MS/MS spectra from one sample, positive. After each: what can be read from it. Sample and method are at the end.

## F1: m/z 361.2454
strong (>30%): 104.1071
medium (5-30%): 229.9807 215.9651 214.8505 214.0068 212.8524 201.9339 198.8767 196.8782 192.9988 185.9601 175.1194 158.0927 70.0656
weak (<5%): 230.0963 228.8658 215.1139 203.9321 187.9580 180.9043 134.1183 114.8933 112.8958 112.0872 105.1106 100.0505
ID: Fragments with one fitting formula: 158.0927 C6H12N3O2+, 104.1071 C5H14NO+, 70.0656 C4H8N+. Possible markers: 104.1071 (choline). Observed at 0.2 min.

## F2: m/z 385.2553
strong (>30%): 385.2567 [C17H33N6O4+ (precursor)] 238.0164 176.0160 175.1191 [C6H15N4O2+] 120.0809 [C8H10N+] 70.0655 [C4H8N+]
medium (5-30%): 367.0743 349.2353 [C17H29N6O2+ loss of 2 H2O] 339.0791 272.1712 [C11H22N5O3+] 255.1451 [C11H19N4O3+] 222.0217 220.0066 192.0104 166.0860 [C9H12NO2+] 158.0923 [C6H12N3O2+] 149.0051 142.9484 129.1023 [C6H13N2O+] 116.0708 [C5H10NO2+] 115.0869 [C5H11N2O+] 114.1029 [C5H12N3+] 112.0871 [C5H10N3+] 110.0712 [C5H8N3+] 86.0966 [C5H12N+] 84.0811 [C5H10N+] 72.0811 [C4H10N+] 60.0561
ID: [M+H]+ of C17H32N6O4; probably Ile-Pro-Arg, CCC(C)C(N)C(=O)N1CCCC1C(=O)NC(CCCN=C(N)N)C(=O)O or a near isomer. Estimated probability 0.73. Observed at 0.5 min.
Candidates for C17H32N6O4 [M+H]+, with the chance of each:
  0.11 leucylprolylarginine, CC(C)CC(N)C(=O)N1CCCC1C(=O)NC(CCCN=C(N)N)C(=O)O
  0.05 Ile-Pro-Arg, CCC(C)C(N)C(=O)N1CCCC1C(=O)NC(CCCN=C(N)N)C(=O)O
  0.84 something else

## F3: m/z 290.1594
strong (>30%): 290.1596 [C13H24NO6+ (precursor)] 129.0547 [C6H9O3+] 120.0809 [C8H10N+] 111.0441 [C6H7O2+] 85.0286 [C4H5O2+]
medium (5-30%): 231.0866 [C10H15O6+ loss of C3H9N] 213.0759 [C10H13O5+ loss of C3H11NO] 166.0864 147.0653 [C6H11O4+] 144.1020 [C7H14NO2+] 143.1180 101.0598 [C5H9O2+] 86.0965 [C5H12N+] 84.0808 [C5H10N+] 70.0655 [C4H8N+] 60.0813 [C3H10N+]
weak (<5%): 160.0426 116.0707 [C5H10NO2+] 83.0494 [C5H7O+] 72.0811 [C4H10N+]
ID: Tentatively the lipid CAR 6:1;O2 (C13H23NO6, [M+H]+). Estimated probability 0.57. Observed at 0.5 min.
